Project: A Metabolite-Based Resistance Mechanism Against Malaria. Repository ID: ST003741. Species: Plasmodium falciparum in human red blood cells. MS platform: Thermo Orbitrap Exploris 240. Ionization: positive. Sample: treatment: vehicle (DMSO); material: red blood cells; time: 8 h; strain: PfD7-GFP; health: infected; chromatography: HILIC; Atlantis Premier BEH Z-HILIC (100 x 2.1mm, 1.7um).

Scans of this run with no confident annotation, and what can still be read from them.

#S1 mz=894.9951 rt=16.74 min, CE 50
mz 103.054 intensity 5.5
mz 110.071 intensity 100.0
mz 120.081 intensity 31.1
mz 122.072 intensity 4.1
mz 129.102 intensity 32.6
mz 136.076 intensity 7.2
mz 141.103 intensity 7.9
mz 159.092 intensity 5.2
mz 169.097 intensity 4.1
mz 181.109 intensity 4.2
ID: Small ions: 159.092 C10H11N2+, 141.103 C7H13N2O+, 136.076 C8H10NO+, 129.102 C6H13N2O+, 120.081 C8H10N+, 110.071 C5H8N3+, 103.054 C8H7+. Commonly read as 120.081 (phenylalanine immonium), 110.071 (histidine immonium), though other structures fit.

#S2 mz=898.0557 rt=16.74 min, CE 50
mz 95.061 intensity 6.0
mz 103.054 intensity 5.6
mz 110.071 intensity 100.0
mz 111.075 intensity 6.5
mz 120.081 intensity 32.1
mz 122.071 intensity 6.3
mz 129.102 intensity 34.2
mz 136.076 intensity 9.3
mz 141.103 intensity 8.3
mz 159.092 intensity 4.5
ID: Small ions: 136.076 C8H10NO+, 129.102 C6H13N2O+, 122.071 C6H8N3+, 120.081 C8H10N+, 110.071 C5H8N3+, 103.054 C8H7+, 95.061 C5H7N2+. Commonly read as 120.081 (phenylalanine immonium), 110.071 (histidine immonium), though other structures fit. The spectrum may be mixed.

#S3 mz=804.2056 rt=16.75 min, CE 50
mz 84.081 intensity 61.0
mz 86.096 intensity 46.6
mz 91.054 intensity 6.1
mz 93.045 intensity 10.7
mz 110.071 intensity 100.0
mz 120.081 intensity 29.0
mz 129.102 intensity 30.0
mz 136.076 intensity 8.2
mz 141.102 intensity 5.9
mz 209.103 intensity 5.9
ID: Small ions: 141.102 C7H13N2O+, 136.076 C8H10NO+, 129.102 C6H13N2O+, 120.081 C8H10N+, 110.071 C5H8N3+, 91.054 C7H7+, 86.096 C5H12N+, 84.081 C5H10N+. Commonly read as 120.081 (phenylalanine immonium), 110.071 (histidine immonium), 86.096 (leucine or isoleucine immonium), though other structures fit. The spectrum may be mixed.

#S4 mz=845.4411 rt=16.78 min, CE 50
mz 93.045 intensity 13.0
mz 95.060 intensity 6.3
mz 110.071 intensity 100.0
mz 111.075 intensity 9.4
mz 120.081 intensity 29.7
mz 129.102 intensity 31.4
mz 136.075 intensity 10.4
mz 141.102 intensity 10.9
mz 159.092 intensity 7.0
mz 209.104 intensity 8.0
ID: Ion formula probably C37H58N13O10+. What was isolated is the M+1 isotope of that ion. (p = 0.60) The spectrum may be mixed.

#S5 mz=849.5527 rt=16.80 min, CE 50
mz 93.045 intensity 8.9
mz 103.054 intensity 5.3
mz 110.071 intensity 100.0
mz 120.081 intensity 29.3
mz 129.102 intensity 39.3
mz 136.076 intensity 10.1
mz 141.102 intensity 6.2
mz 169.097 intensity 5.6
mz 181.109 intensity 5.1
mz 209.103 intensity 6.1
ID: Small ions: 169.097 C8H13N2O2+, 141.102 C7H13N2O+, 136.076 C8H10NO+, 129.102 C6H13N2O+, 120.081 C8H10N+, 110.071 C5H8N3+, 103.054 C8H7+, 93.045 C5H5N2+. Commonly read as 120.081 (phenylalanine immonium), 110.071 (histidine immonium), though other structures fit. The spectrum may be mixed.

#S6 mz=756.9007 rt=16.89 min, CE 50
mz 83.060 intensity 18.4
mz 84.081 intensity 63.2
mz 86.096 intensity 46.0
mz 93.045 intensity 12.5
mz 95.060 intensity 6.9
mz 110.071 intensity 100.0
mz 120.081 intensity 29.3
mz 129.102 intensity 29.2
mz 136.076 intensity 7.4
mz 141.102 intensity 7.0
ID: Small ions: 141.102 C7H13N2O+, 136.076 C8H10NO+, 129.102 C6H13N2O+, 120.081 C8H10N+, 110.071 C5H8N3+, 95.060 C5H7N2+, 93.045 C5H5N2+, 86.096 C5H12N+, 84.081 C5H10N+, 83.060 C4H7N2+. Commonly read as 120.081 (phenylalanine immonium), 110.071 (histidine immonium), 86.096 (leucine or isoleucine immonium), though other structures fit. The spectrum may be mixed.

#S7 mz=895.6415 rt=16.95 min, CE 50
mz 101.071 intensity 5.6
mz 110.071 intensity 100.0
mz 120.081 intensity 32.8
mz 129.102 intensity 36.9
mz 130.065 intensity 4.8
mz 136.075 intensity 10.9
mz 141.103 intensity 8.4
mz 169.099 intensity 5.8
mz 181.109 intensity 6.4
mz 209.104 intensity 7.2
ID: Small ions: 136.075 C8H10NO+, 129.102 C6H13N2O+, 120.081 C8H10N+, 110.071 C5H8N3+, 101.071 C4H9N2O+. Commonly read as 120.081 (phenylalanine immonium), 110.071 (histidine immonium), though other structures fit.

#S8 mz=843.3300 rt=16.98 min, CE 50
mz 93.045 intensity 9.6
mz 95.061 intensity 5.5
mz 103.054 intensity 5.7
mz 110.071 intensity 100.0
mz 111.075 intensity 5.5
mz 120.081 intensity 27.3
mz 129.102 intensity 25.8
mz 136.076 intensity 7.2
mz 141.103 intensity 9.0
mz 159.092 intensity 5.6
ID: Small ions: 136.076 C8H10NO+, 129.102 C6H13N2O+, 120.081 C8H10N+, 110.071 C5H8N3+, 103.054 C8H7+, 95.061 C5H7N2+, 93.045 C5H5N2+. Commonly read as 120.081 (phenylalanine immonium), 110.071 (histidine immonium), though other structures fit. The spectrum may be mixed.

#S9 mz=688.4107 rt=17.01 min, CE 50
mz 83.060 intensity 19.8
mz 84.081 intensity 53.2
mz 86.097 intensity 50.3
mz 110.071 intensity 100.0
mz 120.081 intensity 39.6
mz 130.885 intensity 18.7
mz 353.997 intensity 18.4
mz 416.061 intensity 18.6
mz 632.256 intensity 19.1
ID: Small ions: 110.071 C5H8N3+, 86.097 C5H12N+, 84.081 C5H10N+, 83.060 C4H7N2+. Commonly read as 110.071 (histidine immonium), 86.097 (leucine or isoleucine immonium), 84.081 (lysine or pipecolate immonium), though other structures fit. The spectrum may be mixed.

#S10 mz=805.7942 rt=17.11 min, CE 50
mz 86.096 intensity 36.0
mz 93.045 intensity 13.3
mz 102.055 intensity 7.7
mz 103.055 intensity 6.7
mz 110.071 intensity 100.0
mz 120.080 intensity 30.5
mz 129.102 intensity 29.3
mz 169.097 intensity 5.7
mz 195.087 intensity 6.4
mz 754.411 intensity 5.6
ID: Small ions: 169.097 C8H13N2O2+, 129.102 C6H13N2O+, 120.080 C8H10N+, 110.071 C5H8N3+, 103.055 C8H7+, 102.055 C4H8NO2+, 93.045 C5H5N2+, 86.096 C5H12N+. Commonly read as 120.080 (phenylalanine immonium), 110.071 (histidine immonium), 86.096 (leucine or isoleucine immonium), though other structures fit. The spectrum may be mixed.

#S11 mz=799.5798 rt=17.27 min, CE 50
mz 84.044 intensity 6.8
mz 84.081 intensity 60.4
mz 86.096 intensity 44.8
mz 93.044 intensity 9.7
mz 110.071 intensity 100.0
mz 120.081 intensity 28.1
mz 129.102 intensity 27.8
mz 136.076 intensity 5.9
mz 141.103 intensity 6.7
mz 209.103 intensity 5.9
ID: Small ions: 141.103 C7H13N2O+, 136.076 C8H10NO+, 129.102 C6H13N2O+, 120.081 C8H10N+, 110.071 C5H8N3+, 93.044 C5H5N2+, 86.096 C5H12N+, 84.081 C5H10N+, 84.044 C4H6NO+. Commonly read as 120.081 (phenylalanine immonium), 110.071 (histidine immonium), 86.096 (leucine or isoleucine immonium), though other structures fit. The spectrum may be mixed.

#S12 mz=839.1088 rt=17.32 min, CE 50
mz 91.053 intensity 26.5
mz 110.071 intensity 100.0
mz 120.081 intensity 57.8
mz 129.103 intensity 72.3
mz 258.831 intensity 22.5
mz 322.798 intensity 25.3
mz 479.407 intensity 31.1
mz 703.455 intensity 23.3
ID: Small ions: 129.103 C6H13N2O+, 120.081 C8H10N+, 110.071 C5H8N3+. Commonly read as 120.081 (phenylalanine immonium), 110.071 (histidine immonium), though other structures fit.

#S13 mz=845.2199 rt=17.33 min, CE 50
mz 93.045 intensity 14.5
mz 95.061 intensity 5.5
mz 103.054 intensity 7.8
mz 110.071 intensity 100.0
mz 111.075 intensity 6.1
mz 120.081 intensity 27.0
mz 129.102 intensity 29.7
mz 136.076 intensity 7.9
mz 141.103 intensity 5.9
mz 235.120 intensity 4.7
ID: Small ions: 136.076 C8H10NO+, 129.102 C6H13N2O+, 120.081 C8H10N+, 110.071 C5H8N3+, 103.054 C8H7+, 93.045 C5H5N2+. Commonly read as 120.081 (phenylalanine immonium), 110.071 (histidine immonium), though other structures fit. The spectrum may be mixed.

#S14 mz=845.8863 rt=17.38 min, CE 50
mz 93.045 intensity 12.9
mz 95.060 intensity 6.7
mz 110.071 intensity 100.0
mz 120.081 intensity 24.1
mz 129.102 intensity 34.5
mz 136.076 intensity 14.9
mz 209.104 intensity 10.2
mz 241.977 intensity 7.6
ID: Small ions: 136.076 C8H10NO+, 129.102 C6H13N2O+, 120.081 C8H10N+, 110.071 C5H8N3+, 95.060 C5H7N2+, 93.045 C5H5N2+. Commonly read as 120.081 (phenylalanine immonium), 110.071 (histidine immonium), though other structures fit.

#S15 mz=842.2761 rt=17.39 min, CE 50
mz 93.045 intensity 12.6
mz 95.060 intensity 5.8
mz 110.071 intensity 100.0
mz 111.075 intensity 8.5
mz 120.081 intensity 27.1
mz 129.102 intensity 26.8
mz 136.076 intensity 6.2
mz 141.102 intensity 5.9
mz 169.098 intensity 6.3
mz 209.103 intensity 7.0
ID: Small ions: 141.102 C7H13N2O+, 136.076 C8H10NO+, 129.102 C6H13N2O+, 120.081 C8H10N+, 110.071 C5H8N3+, 95.060 C5H7N2+, 93.045 C5H5N2+. Commonly read as 120.081 (phenylalanine immonium), 110.071 (histidine immonium), though other structures fit. The spectrum may be mixed.

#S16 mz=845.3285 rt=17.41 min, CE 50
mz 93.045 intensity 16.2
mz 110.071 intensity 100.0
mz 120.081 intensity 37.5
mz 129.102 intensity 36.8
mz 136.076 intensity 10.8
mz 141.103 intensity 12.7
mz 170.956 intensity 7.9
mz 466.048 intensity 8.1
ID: Small ions: 136.076 C8H10NO+, 129.102 C6H13N2O+, 120.081 C8H10N+, 110.071 C5H8N3+, 93.045 C5H5N2+. Commonly read as 120.081 (phenylalanine immonium), 110.071 (histidine immonium), though other structures fit.

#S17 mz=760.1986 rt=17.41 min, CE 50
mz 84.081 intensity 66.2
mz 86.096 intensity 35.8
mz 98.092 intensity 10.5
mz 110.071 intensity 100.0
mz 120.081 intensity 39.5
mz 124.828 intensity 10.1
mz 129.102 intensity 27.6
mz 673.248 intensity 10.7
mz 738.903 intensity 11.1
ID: Small ions: 129.102 C6H13N2O+, 120.081 C8H10N+, 110.071 C5H8N3+, 86.096 C5H12N+, 84.081 C5H10N+. Commonly read as 120.081 (phenylalanine immonium), 110.071 (histidine immonium), 86.096 (leucine or isoleucine immonium), though other structures fit.

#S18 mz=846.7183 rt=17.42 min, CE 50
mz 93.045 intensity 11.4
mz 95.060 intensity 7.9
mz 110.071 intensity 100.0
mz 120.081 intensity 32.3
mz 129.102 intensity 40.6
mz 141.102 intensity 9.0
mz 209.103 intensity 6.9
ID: Small ions: 141.102 C7H13N2O+, 129.102 C6H13N2O+, 120.081 C8H10N+, 110.071 C5H8N3+, 95.060 C5H7N2+, 93.045 C5H5N2+. Commonly read as 120.081 (phenylalanine immonium), 110.071 (histidine immonium), though other structures fit.

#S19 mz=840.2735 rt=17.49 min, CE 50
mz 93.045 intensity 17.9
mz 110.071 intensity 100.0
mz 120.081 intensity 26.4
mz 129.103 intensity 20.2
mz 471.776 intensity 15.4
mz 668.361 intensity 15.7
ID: Small ions: 120.081 C8H10N+, 110.071 C5H8N3+. Commonly read as 120.081 (phenylalanine immonium), 110.071 (histidine immonium), though other structures fit. The spectrum may be mixed.

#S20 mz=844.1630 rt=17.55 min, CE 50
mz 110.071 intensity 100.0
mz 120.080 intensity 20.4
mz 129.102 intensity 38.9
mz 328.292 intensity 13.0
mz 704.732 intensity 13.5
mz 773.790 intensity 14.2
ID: Small ions: 129.102 C6H13N2O+, 120.080 C8H10N+, 110.071 C5H8N3+. Commonly read as 120.080 (phenylalanine immonium), 110.071 (histidine immonium), though other structures fit. The spectrum may be mixed.

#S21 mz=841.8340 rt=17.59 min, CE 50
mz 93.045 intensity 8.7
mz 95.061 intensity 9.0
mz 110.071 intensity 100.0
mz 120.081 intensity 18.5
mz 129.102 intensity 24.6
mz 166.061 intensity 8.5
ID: Small ions: 129.102 C6H13N2O+, 120.081 C8H10N+, 110.071 C5H8N3+, 93.045 C5H5N2+. Commonly read as 120.081 (phenylalanine immonium), 110.071 (histidine immonium), though other structures fit.

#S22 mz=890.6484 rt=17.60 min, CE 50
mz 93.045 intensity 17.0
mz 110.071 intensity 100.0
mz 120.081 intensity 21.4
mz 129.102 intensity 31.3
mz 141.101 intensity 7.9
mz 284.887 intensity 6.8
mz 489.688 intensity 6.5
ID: Small ions: 129.102 C6H13N2O+, 110.071 C5H8N3+, 93.045 C5H5N2+. Commonly read as 110.071 (histidine immonium), though other structures fit. The spectrum may be mixed.

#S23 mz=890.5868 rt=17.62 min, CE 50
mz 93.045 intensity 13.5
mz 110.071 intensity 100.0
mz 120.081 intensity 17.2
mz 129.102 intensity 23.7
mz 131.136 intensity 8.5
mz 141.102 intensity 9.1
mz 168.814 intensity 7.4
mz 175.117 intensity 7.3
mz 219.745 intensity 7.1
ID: Small ions: 141.102 C7H13N2O+, 129.102 C6H13N2O+, 120.081 C8H10N+, 110.071 C5H8N3+, 93.045 C5H5N2+. Commonly read as 120.081 (phenylalanine immonium), 110.071 (histidine immonium), though other structures fit. The spectrum may be mixed.

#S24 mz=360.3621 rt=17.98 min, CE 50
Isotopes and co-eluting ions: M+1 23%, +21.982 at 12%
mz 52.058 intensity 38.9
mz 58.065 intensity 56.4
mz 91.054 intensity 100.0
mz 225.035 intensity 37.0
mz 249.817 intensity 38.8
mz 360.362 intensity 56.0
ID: [M]+ of C25H46N; probably Cetalkonium, CCCCCCCCCCCCCCCC[N+](C)(C)Cc1ccccc1 or a near isomer. Likely class: Benzene and substituted derivatives. (p = 0.84).
Assigned peaks: 360.362 C25H46N+ (precursor) | 91.054 C7H7+ | 58.065 C3H8N+
Ranked candidates for C25H46N [M]+: Cetalkonium, CCCCCCCCCCCCCCCC[N+](C)(C)Cc1ccccc1, p=49% | benzyl-(2-ethyltetradecyl)-dimethylazanium, CCCCCCCCCCCCC(CC)C[N+](C)(C)Cc1ccccc1, p=3% | other, p=48%

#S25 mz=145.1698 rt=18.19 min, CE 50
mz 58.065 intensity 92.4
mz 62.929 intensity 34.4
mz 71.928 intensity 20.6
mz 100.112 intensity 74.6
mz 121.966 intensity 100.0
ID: Ion formula probably C8H21N2+. (p = 0.71) The spectrum may be mixed.
Assigned peaks: 100.112 C6H14N+ loss of C2H7N | 58.065 C3H8N+ loss of C5H13N
Ranked candidates for C8H20N2 [M+H]+: 1-N,1-N,3-N,3-N-tetramethylbutane-1,3-diamine, CC(CCN(C)C)N(C)C, p=10% | N',N'-dimethylhexane-1,6-diamine, CN(C)CCCCCCN, p=7% | N,N'-diethylbutane-1,4-diamine, CCNCCCCNCC, p=4% | other, p=79%

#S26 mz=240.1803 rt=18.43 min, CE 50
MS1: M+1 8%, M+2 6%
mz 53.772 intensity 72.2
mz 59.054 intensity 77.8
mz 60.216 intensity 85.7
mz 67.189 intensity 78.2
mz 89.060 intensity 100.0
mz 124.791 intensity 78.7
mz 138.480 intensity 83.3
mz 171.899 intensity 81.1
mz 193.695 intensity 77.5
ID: Ion formula probably C10H26NO5+. Some main peaks are unassigned, so the spectrum may be mixed.

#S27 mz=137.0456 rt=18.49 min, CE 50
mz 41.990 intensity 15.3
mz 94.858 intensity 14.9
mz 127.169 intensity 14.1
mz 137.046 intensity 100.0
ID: Ion formula probably C5H5N4O+.
